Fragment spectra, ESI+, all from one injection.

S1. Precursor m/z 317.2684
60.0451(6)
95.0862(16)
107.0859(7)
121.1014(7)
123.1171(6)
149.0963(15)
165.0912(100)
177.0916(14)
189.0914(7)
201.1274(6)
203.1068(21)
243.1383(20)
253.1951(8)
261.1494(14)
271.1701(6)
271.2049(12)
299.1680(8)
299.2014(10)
Ion C18H37O4+, likely [M+H]+ of C18H36O4; structure open. Eluted at 5.4 min.

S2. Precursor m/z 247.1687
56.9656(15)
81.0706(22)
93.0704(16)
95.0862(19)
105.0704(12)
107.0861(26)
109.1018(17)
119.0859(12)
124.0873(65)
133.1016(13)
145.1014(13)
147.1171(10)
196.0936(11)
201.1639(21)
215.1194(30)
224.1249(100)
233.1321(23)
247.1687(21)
The ion is C16H23O2+. Eluted at 5.4 min.

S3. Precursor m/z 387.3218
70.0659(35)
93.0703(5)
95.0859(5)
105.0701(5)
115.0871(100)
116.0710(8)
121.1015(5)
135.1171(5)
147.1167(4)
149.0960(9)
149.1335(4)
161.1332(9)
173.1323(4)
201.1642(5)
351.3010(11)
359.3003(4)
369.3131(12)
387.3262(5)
[M+H]+ of C21H42N2O4; a weak lead is 3-hydroxyhexadecanoyl ornithine, CCCCCCCCCCCCCC(O)CC(=O)NC(CCCN)C(=O)O or something close to it. Class: Carboxylic acids and derivatives. Confidence 0.54. Eluted at 5.5 min.
Fragment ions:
  m/z 387.3262 precursor
  m/z 369.3131 C21H41N2O3+ (loss of H2O)
  m/z 351.3010 C21H39N2O2+ (loss of 2 H2O)
  m/z 201.1642 C15H21+ (loss of C6H22N2O4)
  m/z 173.1323 C13H17+
  m/z 161.1332 C12H17+
  m/z 149.1335 C11H17+
  m/z 149.0960 C10H13O+
  m/z 147.1167 C11H15+
  m/z 135.1171 C10H15+
  m/z 121.1015 C9H13+
  m/z 116.0710 C5H10NO2+
  m/z 115.0871 C5H11N2O+
  m/z 105.0701 C8H9+
  m/z 95.0859 C7H11+
  m/z 93.0703 C7H9+
  m/z 70.0659 C4H8N+
Candidates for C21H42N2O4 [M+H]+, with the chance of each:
  3-hydroxyhexadecanoyl ornithine, CCCCCCCCCCCCCC(O)CC(=O)NC(CCCN)C(=O)O, p=54%
  something else, p=46%

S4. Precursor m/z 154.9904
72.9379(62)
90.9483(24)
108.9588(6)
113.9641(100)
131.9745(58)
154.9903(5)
Likely inorganic or metal-containing ion. Confidence 0.80. Eluted at 5.5 min.

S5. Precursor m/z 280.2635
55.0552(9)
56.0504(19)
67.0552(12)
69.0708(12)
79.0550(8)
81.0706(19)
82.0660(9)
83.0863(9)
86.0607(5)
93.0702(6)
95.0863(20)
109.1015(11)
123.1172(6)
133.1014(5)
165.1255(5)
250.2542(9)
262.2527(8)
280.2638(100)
Tentatively the lipid SPB 18:2;O2 (C18H35NO2, [M+H-H2O]+). Confidence 0.65. Eluted at 5.5 min.
Fragment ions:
  m/z 280.2638 precursor
  m/z 262.2527 C18H32N+ (loss of H2O)
  m/z 250.2542 C17H32N+ (loss of CH2O)
  m/z 133.1014 C10H13+ (loss of C8H21NO)
  m/z 123.1172 C9H15+ (loss of C9H19NO)
  m/z 109.1015 C8H13+ (loss of C10H21NO)
  m/z 95.0863 C7H11+ (loss of C11H23NO)
  m/z 93.0702 C7H9+ (loss of C11H25NO)
  m/z 86.0607 C4H8NO+ (loss of C14H26)
  m/z 83.0863 C6H11+ (loss of C12H23NO)
  m/z 82.0660 C5H8N+ (loss of C13H26O)
  m/z 81.0706 C6H9+ (loss of C12H25NO)
  m/z 79.0550 C6H7+
  m/z 69.0708 C5H9+
  m/z 67.0552 C5H7+
  m/z 56.0504 C3H6N+
  m/z 55.0552 C4H7+

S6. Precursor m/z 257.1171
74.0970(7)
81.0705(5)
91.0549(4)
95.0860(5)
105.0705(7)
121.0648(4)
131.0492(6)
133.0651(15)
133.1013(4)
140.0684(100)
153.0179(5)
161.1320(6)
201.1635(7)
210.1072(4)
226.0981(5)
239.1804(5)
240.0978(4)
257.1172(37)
Ion formula probably C16H17O3+. Much of the strong signal is not assigned to this ion. Eluted at 5.5 min.

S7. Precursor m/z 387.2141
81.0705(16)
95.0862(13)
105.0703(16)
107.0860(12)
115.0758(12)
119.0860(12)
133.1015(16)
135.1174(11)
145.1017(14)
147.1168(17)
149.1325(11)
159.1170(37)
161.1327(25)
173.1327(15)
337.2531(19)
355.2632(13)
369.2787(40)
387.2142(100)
Ion formula probably C21H32NaO5+. Another ion of the same compound would help confirm this. Confidence 0.66. Eluted at 5.5 min.
Fragment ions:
  m/z 387.2142 precursor
  m/z 173.1327 C13H17+
  m/z 161.1327 C12H17+
  m/z 159.1170 C12H15+
  m/z 149.1325 C11H17+
  m/z 147.1168 C11H15+
  m/z 145.1017 C11H13+
  m/z 135.1174 C10H15+
  m/z 133.1015 C10H13+
  m/z 119.0860 C9H11+
  m/z 115.0758 C6H11O2+
  m/z 107.0860 C8H11+
  m/z 105.0703 C8H9+
  m/z 95.0862 C7H11+
  m/z 81.0705 C6H9+

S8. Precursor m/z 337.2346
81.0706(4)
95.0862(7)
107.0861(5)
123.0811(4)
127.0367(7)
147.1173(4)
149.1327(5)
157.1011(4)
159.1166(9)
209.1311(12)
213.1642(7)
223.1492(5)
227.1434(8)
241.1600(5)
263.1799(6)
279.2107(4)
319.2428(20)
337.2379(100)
Fragments with one fitting formula: 123.0811 C8H11O+, 107.0861 C8H11+, 95.0862 C7H11+, 81.0706 C6H9+. No confident formula. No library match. Eluted at 5.5 min.

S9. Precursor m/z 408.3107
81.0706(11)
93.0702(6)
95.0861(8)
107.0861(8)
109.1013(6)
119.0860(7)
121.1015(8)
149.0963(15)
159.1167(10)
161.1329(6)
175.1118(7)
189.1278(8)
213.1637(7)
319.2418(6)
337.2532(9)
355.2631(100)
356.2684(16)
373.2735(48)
[M+NH4]+ of C24H38O4; a weak lead is 7alpha-hydroxy-3-oxo-5beta-cholan-24-oate, CC(CCC(=O)O)C1CCC2C3C(O)CC4CC(=O)CCC4(C)C3CCC12C or something close to it. Class: Steroids and steroid derivatives. Confidence 0.68. Eluted at 5.5 min.
Fragment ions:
  m/z 373.2735 C24H37O3+ (loss of H2O + NH3)
  m/z 355.2631 C24H35O2+ (loss of 2 H2O + NH3)
  m/z 337.2532 C24H33O+ (loss of H9NO3)
  m/z 319.2418 C24H31+ (loss of H11NO4)
  m/z 213.1637 C16H21+ (loss of C8H21NO4)
  m/z 189.1278 C13H17O+
  m/z 175.1118 C12H15O+
  m/z 161.1329 C12H17+
  m/z 159.1167 C12H15+
  m/z 149.0963 C10H13O+
  m/z 121.1015 C9H13+
  m/z 119.0860 C9H11+
  m/z 109.1013 C8H13+
  m/z 107.0861 C8H11+
  m/z 95.0861 C7H11+
  m/z 93.0702 C7H9+
  m/z 81.0706 C6H9+
Candidates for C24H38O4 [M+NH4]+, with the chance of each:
  Apocholic acid, CC(CCC(=O)O)C1CCC2=C3CCC4CC(O)CCC4(C)C3CC(O)C21C, p=30%
  7alpha-hydroxy-3-oxo-5beta-cholan-24-oate, CC(CCC(=O)O)C1CCC2C3C(O)CC4CC(=O)CCC4(C)C3CCC12C, p=12%
  something else, p=58%

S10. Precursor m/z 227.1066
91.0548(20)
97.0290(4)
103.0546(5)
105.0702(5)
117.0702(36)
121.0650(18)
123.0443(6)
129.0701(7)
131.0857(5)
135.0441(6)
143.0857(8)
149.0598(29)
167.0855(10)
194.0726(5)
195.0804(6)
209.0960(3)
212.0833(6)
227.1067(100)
[M+H]+ of C15H14O2; best candidate, uncertain: Pinosylvin methyl ether, COc1cc(O)cc(C=Cc2ccccc2)c1. Class: Stilbenes. Confidence 0.65. Eluted at 5.5 min.
Fragment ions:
  m/z 227.1067 precursor
  m/z 212.0833 C14H12O2+•
  m/z 209.0960 C15H13O+ (loss of H2O)
  m/z 195.0804 C14H11O+ (loss of CH4O)
  m/z 194.0726 C14H10O+•
  m/z 167.0855 C13H11+ (loss of C2H4O2)
  m/z 149.0598 C9H9O2+ (loss of C6H6)
  m/z 143.0857 C11H11+ (loss of C4H4O2)
  m/z 135.0441 C8H7O2+ (loss of C7H8)
  m/z 131.0857 C10H11+ (loss of C5H4O2)
  m/z 129.0701 C10H9+ (loss of C5H6O2)
  m/z 123.0443 C7H7O2+ (loss of C8H8)
  m/z 121.0650 C8H9O+ (loss of C7H6O)
  m/z 117.0702 C9H9+ (loss of C6H6O2)
  m/z 105.0702 C8H9+ (loss of C7H6O2)
  m/z 103.0546 C8H7+ (loss of C7H8O2)
  m/z 97.0290 C5H5O2+ (loss of C10H10)
  m/z 91.0548 C7H7+ (loss of C8H8O2)
Candidates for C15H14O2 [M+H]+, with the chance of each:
  Pinosylvin methyl ether, COc1cc(O)cc(C=Cc2ccccc2)c1, p=65%
  C=C1C(OC)=CC(=O)C1C=Cc1ccccc1, p=4%
  5-methoxy-2-[(E)-2-phenylethenyl]phenol, COc1ccc(C=Cc2ccccc2)c(O)c1, p=3%
  something else, p=28%

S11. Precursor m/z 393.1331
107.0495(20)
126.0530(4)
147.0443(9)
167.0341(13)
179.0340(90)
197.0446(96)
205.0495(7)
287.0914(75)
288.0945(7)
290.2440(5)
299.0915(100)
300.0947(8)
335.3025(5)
[M+H]+ of C23H20O6; a weak lead is methylphelligrin A, COc1cc2c(c(O)c1Cc1ccccc1O)C(=O)CC(c1ccc(O)cc1)O2 or something close to it. Class: Diarylheptanoids. Confidence 0.52. Eluted at 5.5 min.
Fragment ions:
  m/z 299.0915 C17H15O5+ (loss of C6H6O)
  m/z 287.0914 C16H15O5+ (loss of C7H6O)
  m/z 205.0495 C11H9O4+ (loss of C12H12O2)
  m/z 197.0446 C9H9O5+ (loss of C14H12O)
  m/z 179.0340 C9H7O4+
  m/z 167.0341 C8H7O4+
  m/z 147.0443 C9H7O2+
  m/z 107.0495 C7H7O+
Candidates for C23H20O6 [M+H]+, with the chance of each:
  COc1cc(O)c(Cc2ccccc2O)c(O)c1C(=O)C=Cc1ccc(O)cc1, p=17%
  methylphelligrin A, COc1cc2c(c(O)c1Cc1ccccc1O)C(=O)CC(c1ccc(O)cc1)O2, p=14%
  Methylphelligrin B, COc1cc(O)c2c(c1Cc1ccccc1O)OC(c1ccc(O)cc1)CC2=O, p=11%
  COc1cc(O)c(Cc2ccccc2O)c2c1C(=O)CC(c1ccc(O)cc1)O2 (in silico), p=10%
  something else, p=48%

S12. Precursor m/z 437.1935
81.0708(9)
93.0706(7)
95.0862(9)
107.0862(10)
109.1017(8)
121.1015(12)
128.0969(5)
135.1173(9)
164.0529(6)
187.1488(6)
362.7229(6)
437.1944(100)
Ion formula probably C24H30NaO6+. Confidence 0.71. Eluted at 5.6 min.
Fragment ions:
  m/z 437.1944 precursor
  m/z 187.1488 C14H19+
  m/z 135.1173 C10H15+
  m/z 121.1015 C9H13+
  m/z 109.1017 C8H13+
  m/z 107.0862 C8H11+
  m/z 95.0862 C7H11+
  m/z 93.0706 C7H9+
  m/z 81.0708 C6H9+

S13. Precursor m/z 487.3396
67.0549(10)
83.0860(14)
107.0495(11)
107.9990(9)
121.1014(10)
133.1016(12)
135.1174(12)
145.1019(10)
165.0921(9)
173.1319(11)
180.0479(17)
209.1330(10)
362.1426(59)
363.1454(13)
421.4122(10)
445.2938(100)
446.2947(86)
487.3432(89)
Ion formula probably C28H48NaO5+. This scan alone may not settle the call. Eluted at 5.6 min.

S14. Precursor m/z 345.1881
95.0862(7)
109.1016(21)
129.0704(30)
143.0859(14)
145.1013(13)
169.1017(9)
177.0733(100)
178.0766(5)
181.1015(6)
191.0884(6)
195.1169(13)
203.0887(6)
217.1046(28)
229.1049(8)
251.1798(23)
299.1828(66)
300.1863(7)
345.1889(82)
Ion C21H29O2S+, likely [M+H]+ of C21H28O2S; structure open. Class: Prenol lipids. Confidence 0.88. Eluted at 5.6 min.
Fragment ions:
  m/z 345.1889 precursor
  m/z 299.1828 C20H27S+ (loss of CH2O2)
  m/z 251.1798 C19H23+ (loss of C2H6O2S)
  m/z 229.1049 C15H17S+ (loss of C6H12O2)
  m/z 217.1046 C14H17S+ (loss of C7H12O2)
  m/z 203.0887 C13H15S+ (loss of C8H14O2)
  m/z 195.1169 C15H15+ (loss of C6H14O2S)
  m/z 191.0884 C12H15S+ (loss of C9H14O2)
  m/z 181.1015 C14H13+ (loss of C7H16O2S)
  m/z 177.0733 C11H13S+ (loss of C10H16O2)
  m/z 169.1017 C13H13+ (loss of C8H16O2S)
  m/z 145.1013 C11H13+
  m/z 143.0859 C11H11+
  m/z 129.0704 C10H9+
  m/z 109.1016 C8H13+
  m/z 95.0862 C7H11+

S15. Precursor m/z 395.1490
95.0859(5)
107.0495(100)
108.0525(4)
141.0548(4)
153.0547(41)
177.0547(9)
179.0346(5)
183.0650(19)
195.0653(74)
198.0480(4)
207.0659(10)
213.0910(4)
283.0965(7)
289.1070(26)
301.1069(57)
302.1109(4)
[M+H]+ of C23H22O6; best candidate, uncertain: COc1cc(O)c(Cc2ccccc2O)c(O)c1C(=O)CCc1ccc(O)cc1. Class: Diarylheptanoids. Confidence 0.59. Eluted at 5.6 min.
Fragment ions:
  m/z 301.1069 C17H17O5+ (loss of C6H6O)
  m/z 289.1070 C16H17O5+ (loss of C7H6O)
  m/z 283.0965 C17H15O4+ (loss of C6H8O2)
  m/z 213.0910 C14H13O2+ (loss of C9H10O4)
  m/z 207.0659 C11H11O4+ (loss of C12H12O2)
  m/z 195.0653 C10H11O4+
  m/z 183.0650 C9H11O4+
  m/z 179.0346 C9H7O4+
  m/z 177.0547 C10H9O3+
  m/z 153.0547 C8H9O3+
  m/z 141.0548 C7H9O3+
  m/z 107.0495 C7H7O+
  m/z 95.0859 C7H11+
Candidates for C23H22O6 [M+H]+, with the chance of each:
  COc1cc(O)c(Cc2ccccc2O)c(O)c1C(=O)CCc1ccc(O)cc1, p=59%
  something else, p=41%

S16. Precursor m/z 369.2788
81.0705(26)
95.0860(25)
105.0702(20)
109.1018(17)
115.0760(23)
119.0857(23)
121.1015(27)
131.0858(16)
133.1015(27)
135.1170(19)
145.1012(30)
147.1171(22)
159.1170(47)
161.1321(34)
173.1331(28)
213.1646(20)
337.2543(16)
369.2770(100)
Mass differences fit CH4O to 337.2543. Fragments with one fitting formula: 173.1331 C13H17+, 159.1170 C12H15+, 147.1171 C11H15+, 145.1012 C11H13+, 135.1170 C10H15+, 133.1015 C10H13+, 131.0858 C10H11+, 121.1015 C9H13+, 119.0857 C9H11+, 115.0760 C6H11O2+, 109.1018 C8H13+, 105.0702 C8H9+, 95.0860 C7H11+, 81.0705 C6H9+. No confident formula. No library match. Eluted at 5.6 min.

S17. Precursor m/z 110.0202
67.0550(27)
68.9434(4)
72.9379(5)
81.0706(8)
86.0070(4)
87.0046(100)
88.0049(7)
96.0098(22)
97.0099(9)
Reads as magnesium adduct ion (MgC2H4N3O+). This scan alone may not settle the call. Confidence 0.89. Eluted at 5.6 min.

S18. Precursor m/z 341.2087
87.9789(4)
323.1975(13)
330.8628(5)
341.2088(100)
Ion formula probably C20H30NaO3+. Eluted at 5.7 min.

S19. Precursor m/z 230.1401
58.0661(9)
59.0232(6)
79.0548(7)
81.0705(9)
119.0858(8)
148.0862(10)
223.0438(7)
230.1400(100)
Ion formula probably C12H16N5+. Another ion of the same compound would help confirm this. Confidence 0.75. Eluted at 5.7 min.
Fragment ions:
  m/z 230.1400 precursor
  m/z 119.0858 C9H11+ (loss of C3H5N5)
  m/z 81.0705 C6H9+ (loss of C6H7N5)
  m/z 79.0548 C6H7+ (loss of C6H9N5)
  m/z 58.0661 C3H8N+ (loss of C9H8N4)

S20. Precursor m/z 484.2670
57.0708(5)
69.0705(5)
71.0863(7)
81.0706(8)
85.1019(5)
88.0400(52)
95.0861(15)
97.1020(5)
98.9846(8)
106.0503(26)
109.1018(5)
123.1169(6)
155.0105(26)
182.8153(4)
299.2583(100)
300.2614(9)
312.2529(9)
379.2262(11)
Tentatively the lipid LPS 15:0 (C21H42NO9P, [M+H]+). Confidence 0.60. Eluted at 5.7 min.
Fragment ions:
  m/z 379.2262 C18H36O6P+ (loss of C3H7NO3)
  m/z 312.2529 C18H34NO3+ (loss of C3H9O6P)
  m/z 299.2583 C18H35O3+ (loss of C3H8NO6P)
  m/z 155.0105 C3H8O5P+
  m/z 123.1169 C9H15+
  m/z 109.1018 C8H13+
  m/z 106.0503 C3H8NO3+
  m/z 98.9846 H4O4P+
  m/z 97.1020 C7H13+
  m/z 95.0861 C7H11+
  m/z 88.0400 C3H6NO2+
  m/z 85.1019 C6H13+
  m/z 81.0706 C6H9+
  m/z 71.0863 C5H11+
  m/z 69.0705 C5H9+
  m/z 57.0708 C4H9+

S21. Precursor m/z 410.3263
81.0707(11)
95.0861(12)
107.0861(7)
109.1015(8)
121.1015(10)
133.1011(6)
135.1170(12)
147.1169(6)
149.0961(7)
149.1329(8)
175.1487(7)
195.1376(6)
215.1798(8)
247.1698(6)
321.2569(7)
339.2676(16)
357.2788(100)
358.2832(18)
Likely Deoxycholic acid, CC(CCC(=O)O)C1CCC2C3CCC4CC(O)CCC4(C)C3CC(O)C12C or a close isomer (C24H40O4, [M+NH4]+). Class: Steroids and steroid derivatives. Confidence 0.83. Eluted at 5.7 min.
Fragment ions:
  m/z 357.2788 C24H37O2+ (loss of 2 H2O + NH3)
  m/z 215.1798 C16H23+ (loss of C8H21NO4)
  m/z 195.1376 C12H19O2+
  m/z 175.1487 C13H19+
  m/z 149.1329 C11H17+
  m/z 149.0961 C10H13O+
  m/z 147.1169 C11H15+
  m/z 135.1170 C10H15+
  m/z 133.1011 C10H13+
  m/z 121.1015 C9H13+
  m/z 109.1015 C8H13+
  m/z 107.0861 C8H11+
  m/z 95.0861 C7H11+
  m/z 81.0707 C6H9+
Candidates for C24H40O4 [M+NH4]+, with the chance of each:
  Deoxycholic acid, CC(CCC(=O)O)C1CCC2C3CCC4CC(O)CCC4(C)C3CC(O)C12C, p=20%
  Hyodeoxycholic acid, CC(CCC(=O)O)C1CCC2C3CC(O)C4CC(O)CCC4(C)C3CCC12C, p=8%
  ChenoDeoxyCholic acid, CC(CCC(=O)O)C1CCC2C3C(O)CC4CC(O)CCC4(C)C3CCC12C, p=8%
  CC(CCC(=O)O)C1CCC2C3CCC4CC(O)CCC4(C)C3C(O)CC12C, p=4%
  11beta,12beta-Dihydroxy-5beta-cholan-24-oic Acid, CC(CCC(=O)O)C1CCC2C3CCC4CCCCC4(C)C3C(O)C(O)C12C, p=4%
  something else, p=56%

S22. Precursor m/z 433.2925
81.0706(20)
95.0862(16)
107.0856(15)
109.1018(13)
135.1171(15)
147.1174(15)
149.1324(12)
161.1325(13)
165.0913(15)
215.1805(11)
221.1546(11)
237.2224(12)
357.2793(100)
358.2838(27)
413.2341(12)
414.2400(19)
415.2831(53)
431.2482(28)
Ion formula probably C24H42NaO5+. Another ion of the same compound would help confirm this. Confidence 0.63. Eluted at 5.7 min.
Fragment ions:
  m/z 415.2831 C24H40NaO4+ (loss of H2O)
  m/z 357.2793 C24H37O2+ (loss of H5NaO3)
  m/z 237.2224 C16H29O+ (loss of C8H13NaO4)
  m/z 221.1546 C14H21O2+
  m/z 215.1805 C16H23+
  m/z 165.0913 C10H13O2+
  m/z 161.1325 C12H17+
  m/z 149.1324 C11H17+
  m/z 147.1174 C11H15+
  m/z 135.1171 C10H15+
  m/z 109.1018 C8H13+
  m/z 107.0856 C8H11+
  m/z 95.0862 C7H11+
  m/z 81.0706 C6H9+

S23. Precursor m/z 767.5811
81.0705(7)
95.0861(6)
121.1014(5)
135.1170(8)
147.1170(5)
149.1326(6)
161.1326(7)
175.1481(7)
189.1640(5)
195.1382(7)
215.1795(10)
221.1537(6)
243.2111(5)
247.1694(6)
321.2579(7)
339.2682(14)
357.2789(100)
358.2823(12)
[M+H]+ of C48H78O7; a weak lead is CC(CCC(=O)OC1CCC2(C)C(CCC3C2CC(O)C2(C)C(C(C)CCC(=O)O)CCC32)C1)C1CCC2C3CCC4CC(O)CCC4(C)C3CC(O)C12C or something close to it. Class: Steroids and steroid derivatives. Confidence 0.51. Eluted at 5.8 min.
Fragment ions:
  m/z 357.2789 C24H37O2+
  m/z 339.2682 C24H35O+
  m/z 321.2579 C24H33+
  m/z 247.1694 C16H23O2+
  m/z 243.2111 C18H27+
  m/z 221.1537 C14H21O2+
  m/z 215.1795 C16H23+
  m/z 195.1382 C12H19O2+
  m/z 189.1640 C14H21+
  m/z 175.1481 C13H19+
  m/z 161.1326 C12H17+
  m/z 149.1326 C11H17+
  m/z 147.1170 C11H15+
  m/z 135.1170 C10H15+
  m/z 121.1014 C9H13+
  m/z 95.0861 C7H11+
  m/z 81.0705 C6H9+

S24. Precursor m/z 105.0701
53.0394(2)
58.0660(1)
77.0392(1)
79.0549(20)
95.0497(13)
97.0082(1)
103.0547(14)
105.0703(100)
The ion is C8H9+. Eluted at 5.8 min.

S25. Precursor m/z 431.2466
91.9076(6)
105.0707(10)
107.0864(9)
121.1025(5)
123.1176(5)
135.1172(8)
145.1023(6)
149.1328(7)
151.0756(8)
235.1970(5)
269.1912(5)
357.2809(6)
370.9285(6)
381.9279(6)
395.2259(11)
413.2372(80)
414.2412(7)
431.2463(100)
Mass differences fit H2O to 413.2372, 2 H2O to 395.2259. Fragments with one fitting formula: 149.1328 C11H17+, 135.1172 C10H15+, 123.1176 C9H15+, 107.0864 C8H11+. No confident formula. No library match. Eluted at 5.8 min.

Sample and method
Sample origin: Rattus norvegicus
Instrument: Q Exactive
Study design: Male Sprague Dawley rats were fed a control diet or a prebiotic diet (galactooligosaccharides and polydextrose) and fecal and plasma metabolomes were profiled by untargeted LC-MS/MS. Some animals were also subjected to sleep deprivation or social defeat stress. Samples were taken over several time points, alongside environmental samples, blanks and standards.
Time: time point 2
Material: feces
Latitude and longitude as deposited: 42.06 N, 87.67 W
Extract: methanol-water methanol-water (1:1)
Strain: Sprague Dawley
Treatment: prebiotic diet (GOS and polydextrose)
Method: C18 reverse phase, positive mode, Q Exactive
Dataset: ONR Primary - Stool and Plasma
Keywords: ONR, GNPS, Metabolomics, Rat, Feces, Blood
